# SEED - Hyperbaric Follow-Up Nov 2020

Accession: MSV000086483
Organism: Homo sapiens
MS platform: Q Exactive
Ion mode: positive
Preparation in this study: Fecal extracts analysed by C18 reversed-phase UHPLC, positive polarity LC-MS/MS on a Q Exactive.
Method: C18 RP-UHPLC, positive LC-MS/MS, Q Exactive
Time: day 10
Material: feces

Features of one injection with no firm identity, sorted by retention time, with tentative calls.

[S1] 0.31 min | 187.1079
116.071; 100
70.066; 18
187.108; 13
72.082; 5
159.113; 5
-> [M+H]+ of C8H14N2O3; probably Alanyl-proline, CC(N)C(=O)N1CCCC1C(=O)O or a near isomer.
Structure candidates for C8H14N2O3 [M+H]+, most likely first: Alanyl-proline, CC(N)C(=O)N1CCCC1C(=O)O, p=0.74; not listed, p=0.26
Assigned peaks: 70.066 C4H8N+; 72.082 C4H10N+; 116.071 C5H10NO2+ (loss of C3H5NO); 159.113 C7H15N2O2+ (loss of CO); 187.108 precursor

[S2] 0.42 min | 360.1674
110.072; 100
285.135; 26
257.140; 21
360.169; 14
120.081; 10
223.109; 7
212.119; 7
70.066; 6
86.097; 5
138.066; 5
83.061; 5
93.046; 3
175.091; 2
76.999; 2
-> [M+H]+ of C17H21N5O4; probably NC(Cc1cnc[nH]1)C(=O)NC(Cc1ccccc1)C(=O)NCC(=O)O or a near isomer.
Structure candidates for C17H21N5O4 [M+H]+, most likely first: NC(Cc1cnc[nH]1)C(=O)NC(Cc1ccccc1)C(=O)NCC(=O)O, p=0.76; not listed, p=0.24
Assigned peaks: 70.066 C4H8N+; 83.061 C4H7N2+; 86.097 C5H12N+; 110.072 C5H8N3+; 120.081 C8H10N+; 138.066 C6H8N3O+; 212.119 C13H14N3+; 223.109 C11H15N2O3+; 257.140 C14H17N4O+; 285.135 C15H17N4O2+ (loss of C2H5NO2); 360.169 precursor

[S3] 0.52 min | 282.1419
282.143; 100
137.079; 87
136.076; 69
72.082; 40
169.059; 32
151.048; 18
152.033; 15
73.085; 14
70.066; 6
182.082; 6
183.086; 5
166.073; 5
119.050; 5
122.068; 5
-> Likely formula C11H21N3O4 ([M+Na]+, ion C11H21N3NaO4+). Another ion of the same compound would help confirm this.
Assigned peaks: 70.066 C4H8N+; 72.082 C4H10N+; 119.050 C8H7O+; 122.068 C4H9N3Na+; 136.076 C8H10NO+; 151.048 C5H8N2NaO2+; 152.033 C5H7NNaO3+; 169.059 C5H10N2NaO3+; 182.082 C9H12NO3+; 282.143 precursor

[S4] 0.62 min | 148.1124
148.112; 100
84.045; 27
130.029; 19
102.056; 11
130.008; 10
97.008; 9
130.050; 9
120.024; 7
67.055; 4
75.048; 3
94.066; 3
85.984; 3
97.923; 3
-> Composition C10H14N+; not identified further. Possibly formed in the source.

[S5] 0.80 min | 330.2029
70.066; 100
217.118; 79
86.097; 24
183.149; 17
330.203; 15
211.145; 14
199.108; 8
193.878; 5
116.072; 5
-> Tentatively Ile-Pro-Thr, CCC(C)C(N)C(=O)N1CCCC1C(=O)NC(C(=O)O)C(C)O or a related isomer (C15H27N3O5, [M+H]+). Class: Carboxylic acids and derivatives.
Structure candidates for C15H27N3O5 [M+H]+, most likely first: Ile-Pro-Thr, CCC(C)C(N)C(=O)N1CCCC1C(=O)NC(C(=O)O)C(C)O, p=0.61; Leu-Pro-Thr, CC(C)CC(N)C(=O)N1CCCC1C(=O)NC(C(=O)O)C(C)O, p=0.12; not listed, p=0.27
Assigned peaks: 70.066 C4H8N+; 86.097 C5H12N+; 116.072 C5H10NO2+; 183.149 C10H19N2O+; 199.108 C9H15N2O3+; 211.145 C11H19N2O2+; 217.118 C9H17N2O4+; 330.203 precursor

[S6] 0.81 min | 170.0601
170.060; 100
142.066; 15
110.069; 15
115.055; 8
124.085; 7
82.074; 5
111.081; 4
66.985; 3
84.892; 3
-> Composition C11H8NO+; not identified further.

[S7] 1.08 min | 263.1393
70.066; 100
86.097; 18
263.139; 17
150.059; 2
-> Ion formula probably C14H19N2O3+.
Assigned peaks: 70.066 C4H8N+; 86.097 C5H12N+; 263.139 precursor

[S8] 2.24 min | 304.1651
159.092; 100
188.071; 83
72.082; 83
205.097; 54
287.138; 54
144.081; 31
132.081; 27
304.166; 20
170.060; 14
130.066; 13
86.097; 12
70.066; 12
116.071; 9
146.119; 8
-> [M+H]+ of C16H21N3O3; probably Val-trp, CC(C)C(N)C(=O)NC(Cc1c[nH]c2ccccc12)C(=O)O or a near isomer.
Structure candidates for C16H21N3O3 [M+H]+, most likely first: Val-trp, CC(C)C(N)C(=O)NC(Cc1c[nH]c2ccccc12)C(=O)O, p=0.74; tryptophylvaline, CC(C)C(NC(=O)C(N)Cc1c[nH]c2ccccc12)C(=O)O, p=0.04; 2-(2-aminopentanoylamino)-3-(1H-indol-3-yl)propanoic acid, CCCC(N)C(=O)NC(Cc1c[nH]c2ccccc12)C(=O)O, p=0.03; not listed, p=0.19
Assigned peaks: 70.066 C4H8N+; 72.082 C4H10N+; 86.097 C5H12N+; 116.071 C5H10NO2+; 130.066 C9H8N+; 132.081 C9H10N+; 144.081 C10H10N+; 146.119 C7H16NO2+; 159.092 C10H11N2+; 170.060 C11H8NO+; 188.071 C11H10NO2+; 205.097 C11H13N2O2+ (loss of C5H9NO); 304.166 precursor

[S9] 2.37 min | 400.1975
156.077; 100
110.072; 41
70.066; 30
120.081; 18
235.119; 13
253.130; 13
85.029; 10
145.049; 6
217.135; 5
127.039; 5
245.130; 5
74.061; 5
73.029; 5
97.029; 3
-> Tentatively NC(Cc1ccccc1)C(=O)N1CCCC1C(=O)NC(Cc1cnc[nH]1)C(=O)O or a related isomer (C20H25N5O4, [M+H]+).
Structure candidates for C20H25N5O4 [M+H]+, most likely first: NC(Cc1ccccc1)C(=O)N1CCCC1C(=O)NC(Cc1cnc[nH]1)C(=O)O, p=0.61; O=C(O)C(Cc1cnc[nH]1)NC(=O)C(Cc1ccccc1)NC(=O)C1CCCN1, p=0.12; not listed, p=0.27
Assigned peaks: 70.066 C4H8N+; 73.029 C3H5O2+; 74.061 C3H8NO+; 85.029 C4H5O2+; 110.072 C5H8N3+; 120.081 C8H10N+; 127.039 C6H7O3+; 145.049 C6H9O4+; 156.077 C6H10N3O2+; 217.135 C13H17N2O+; 235.119 C11H15N4O2+; 245.130 C14H17N2O2+; 253.130 C11H17N4O3+

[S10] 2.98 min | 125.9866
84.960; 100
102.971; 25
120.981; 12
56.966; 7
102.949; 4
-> Probably not a sample metabolite as such: calcium adduct ion, CaC3H4NO2+.

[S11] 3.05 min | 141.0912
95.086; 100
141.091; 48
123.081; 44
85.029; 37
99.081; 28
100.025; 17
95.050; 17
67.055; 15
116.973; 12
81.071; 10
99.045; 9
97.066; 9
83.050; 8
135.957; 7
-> Likely formula C8H12O2 ([M+H]+, ion C8H13O2+).
Assigned peaks: 67.055 C5H7+ (loss of C3H6O2); 81.071 C6H9+ (loss of C2H4O2); 83.050 C5H7O+ (loss of C3H6O); 85.029 C4H5O2+ (loss of C4H8); 95.050 C6H7O+ (loss of C2H6O); 95.086 C7H11+ (loss of CH2O2); 97.066 C6H9O+ (loss of C2H4O); 99.045 C5H7O2+ (loss of C3H6); 99.081 C6H11O+ (loss of C2H2O); 141.091 precursor

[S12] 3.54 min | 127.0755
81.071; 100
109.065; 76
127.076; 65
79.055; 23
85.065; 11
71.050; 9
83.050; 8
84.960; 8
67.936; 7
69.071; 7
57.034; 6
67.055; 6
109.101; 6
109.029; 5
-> Likely formula C7H10O2 ([M+H]+, ion C7H11O2+).
Structure candidates for C7H10O2 [M+H]+, most likely first: 2-methylhex-2-enedial, CC(C=O)=CCCC=O, p=0.11; not listed, p=0.89
Assigned peaks: 57.034 C3H5O+ (loss of C4H6O); 67.055 C5H7+ (loss of C2H4O2); 69.071 C5H9+ (loss of C2H2O2); 71.050 C4H7O+ (loss of C3H4O); 79.055 C6H7+ (loss of CH4O2); 81.071 C6H9+ (loss of CH2O2); 83.050 C5H7O+ (loss of C2H4O); 85.065 C5H9O+ (loss of C2H2O); 109.065 C7H9O+ (loss of H2O); 127.076 precursor

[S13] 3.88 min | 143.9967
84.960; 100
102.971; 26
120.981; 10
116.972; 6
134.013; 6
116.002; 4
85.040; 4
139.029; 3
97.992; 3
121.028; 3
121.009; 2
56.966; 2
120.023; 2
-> Probably not a sample metabolite as such: calcium adduct ion, CaC4H5N2Na+.

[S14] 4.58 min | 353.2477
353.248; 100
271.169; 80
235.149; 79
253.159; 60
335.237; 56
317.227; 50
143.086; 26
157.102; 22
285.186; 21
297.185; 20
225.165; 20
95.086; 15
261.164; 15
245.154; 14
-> Composition C24H33O2+; not identified further. A better scan would help confirm this.
Assigned peaks: 95.086 C7H11+; 143.086 C11H11+; 157.102 C12H13+; 225.165 C17H21+; 235.149 C18H19+; 245.154 C16H21O2+; 253.159 C18H21O+; 271.169 C18H23O2+ (loss of C6H10); 285.186 C19H25O2+ (loss of C5H8); 297.185 C20H25O2+ (loss of C4H8); 317.227 C24H29+ (loss of 2 H2O); 335.237 C24H31O+ (loss of H2O); 353.248 precursor

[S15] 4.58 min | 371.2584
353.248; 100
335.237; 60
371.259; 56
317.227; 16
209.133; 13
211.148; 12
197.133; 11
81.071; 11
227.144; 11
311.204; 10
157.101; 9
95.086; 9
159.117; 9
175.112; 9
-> Likely formula C24H38O5 ([M+H-2H2O]+, ion C24H35O3+). Class: Steroids and steroid derivatives.
Structure candidates for C24H38O5 [M+H-2H2O]+, most likely first: CC(CCC(=O)O)C1CCC2C3C(=CC(O)C12C)C1(C)CCC(O)CC1CC3O, p=0.12; CC(CCC(=O)O)C1CCC2C3C(=O)C(O)C4CC(O)CCC4(C)C3CCC12C, p=0.10; CC(CCC(=O)O)C1CCC2C3C(O)C=C4CC(O)CCC4(C)C3C(O)CC12C, p=0.03; not listed, p=0.75
Assigned peaks: 81.071 C6H9+; 95.086 C7H11+; 159.117 C12H15+; 175.112 C12H15O+; 197.133 C15H17+; 209.133 C16H17+; 211.148 C16H19+; 227.144 C16H19O+; 317.227 C24H29+ (loss of 3 H2O); 353.248 C24H33O2+ (loss of H2O); 371.259 precursor

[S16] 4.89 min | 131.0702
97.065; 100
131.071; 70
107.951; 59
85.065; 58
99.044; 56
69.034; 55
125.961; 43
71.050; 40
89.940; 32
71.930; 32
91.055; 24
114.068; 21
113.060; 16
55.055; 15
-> Likely formula C6H10O3 ([M+H]+, ion C6H11O3+).

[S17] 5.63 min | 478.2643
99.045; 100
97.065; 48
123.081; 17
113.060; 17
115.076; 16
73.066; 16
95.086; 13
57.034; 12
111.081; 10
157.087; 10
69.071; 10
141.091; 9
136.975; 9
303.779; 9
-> Small ions: 141.091 C8H13O2+, 115.076 C6H11O2+, 113.060 C6H9O2+, 111.081 C7H11O+, 99.045 C5H7O2+, 97.065 C6H9O+, 95.086 C7H11+. Candidate ion formulas, none certain: C22H40NO10+, score 0.44.

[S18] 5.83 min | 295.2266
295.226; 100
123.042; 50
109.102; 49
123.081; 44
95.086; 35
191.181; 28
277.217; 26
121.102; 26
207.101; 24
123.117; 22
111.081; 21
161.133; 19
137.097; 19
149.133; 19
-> Composition C18H31O3+; not identified further.
Assigned peaks: 95.086 C7H11+; 109.102 C8H13+; 111.081 C7H11O+; 121.102 C9H13+; 123.117 C9H15+; 137.097 C9H13O+; 149.133 C11H17+; 161.133 C12H17+; 191.181 C14H23+; 277.217 C18H29O2+ (loss of H2O); 295.226 precursor

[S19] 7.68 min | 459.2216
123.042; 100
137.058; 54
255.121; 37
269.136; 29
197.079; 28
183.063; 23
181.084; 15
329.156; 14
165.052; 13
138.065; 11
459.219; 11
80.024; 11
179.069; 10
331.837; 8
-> Ion formula probably C20H36NaO10+.
Assigned peaks: 123.042 C5H8NaO2+; 137.058 C6H10NaO2+; 165.052 C7H10NaO3+; 179.069 C8H12NaO3+; 181.084 C8H14NaO3+; 183.063 C7H12NaO4+; 197.079 C8H14NaO4+; 255.121 C11H20NaO5+; 269.136 C12H22NaO5+; 459.219 precursor

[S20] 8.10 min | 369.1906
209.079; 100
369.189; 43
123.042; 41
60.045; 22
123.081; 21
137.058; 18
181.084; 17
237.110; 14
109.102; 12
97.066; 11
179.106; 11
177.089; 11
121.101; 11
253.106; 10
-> Small ions: 121.101 C9H13+, 109.102 C8H13+, 97.066 C6H9O+.

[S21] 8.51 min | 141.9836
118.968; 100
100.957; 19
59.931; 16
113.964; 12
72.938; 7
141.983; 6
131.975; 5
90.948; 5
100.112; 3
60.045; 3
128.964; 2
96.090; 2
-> Likely inorganic or metal-containing ion.

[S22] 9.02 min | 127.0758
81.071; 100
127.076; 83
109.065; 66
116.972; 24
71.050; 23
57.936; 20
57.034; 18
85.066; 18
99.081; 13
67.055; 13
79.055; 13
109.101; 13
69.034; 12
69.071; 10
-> Likely formula C7H10O2 ([M+H]+, ion C7H11O2+).
Assigned peaks: 57.034 C3H5O+ (loss of C4H6O); 67.055 C5H7+ (loss of C2H4O2); 69.034 C4H5O+ (loss of C3H6O); 69.071 C5H9+ (loss of C2H2O2); 71.050 C4H7O+ (loss of C3H4O); 79.055 C6H7+ (loss of CH4O2); 81.071 C6H9+ (loss of CH2O2); 85.066 C5H9O+ (loss of C2H2O); 99.081 C6H11O+ (loss of CO); 109.065 C7H9O+ (loss of H2O); 127.076 precursor

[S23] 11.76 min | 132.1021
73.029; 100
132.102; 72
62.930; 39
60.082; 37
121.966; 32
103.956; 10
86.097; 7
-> Likely formula C6H14NO2 ([M]+, ion C6H14NO2+). Class: Organonitrogen compounds.
Structure candidates, most likely first: 2-formyloxyethyl(trimethyl)azanium, C[N+](C)(C)CCOC=O as [M]+, p=0.44; Beta-alanine betaine, C[N+](C)(C)CCC(=O)[O-] as [M+H]+, p=0.11; not listed, p=0.45
Assigned peaks: 60.082 C3H10N+ (loss of C3H4O2); 73.029 C3H5O2+ (loss of C3H9N); 86.097 C5H12N+ (loss of CH2O2); 132.102 precursor

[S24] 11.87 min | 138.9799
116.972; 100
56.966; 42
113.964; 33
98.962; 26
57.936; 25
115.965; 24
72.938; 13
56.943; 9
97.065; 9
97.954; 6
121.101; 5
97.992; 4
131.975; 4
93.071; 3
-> Likely inorganic or metal-containing ion.

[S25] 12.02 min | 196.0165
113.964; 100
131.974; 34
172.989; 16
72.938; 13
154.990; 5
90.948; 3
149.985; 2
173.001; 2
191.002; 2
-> Likely inorganic or metal-containing ion.
